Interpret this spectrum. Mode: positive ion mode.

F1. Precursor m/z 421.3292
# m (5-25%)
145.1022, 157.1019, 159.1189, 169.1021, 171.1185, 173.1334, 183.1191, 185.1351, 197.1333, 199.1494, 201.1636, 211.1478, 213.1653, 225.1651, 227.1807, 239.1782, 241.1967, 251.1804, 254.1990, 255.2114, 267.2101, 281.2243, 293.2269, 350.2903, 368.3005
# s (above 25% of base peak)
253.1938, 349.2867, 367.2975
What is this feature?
Losses from the precursor: 3 H2O to 367.2975. Main product ions: 367.2975 C26H39O+, 349.2867 C26H37+, 213.1653 C16H21+, 211.1478 C16H19+. Likely formula C26H44O4 ([M+H]+, ion C26H45O4+). Class: Steroids and steroid derivatives. RT = 5.4 min.
Ranked candidates for C26H44O4 [M+H]+: C=CC(O)CCC(C)C1CCC2C3C(O)CC4CC(O)CCC4(C)C3CC(O)C12C (in silico) 10%; other 90%

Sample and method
Source given for the study: animalia
Mass spectrometer: maXis
Preparation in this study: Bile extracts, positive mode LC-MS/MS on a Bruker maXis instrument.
Method: positive mode LC-MS/MS, maXis
Material: bile
Project: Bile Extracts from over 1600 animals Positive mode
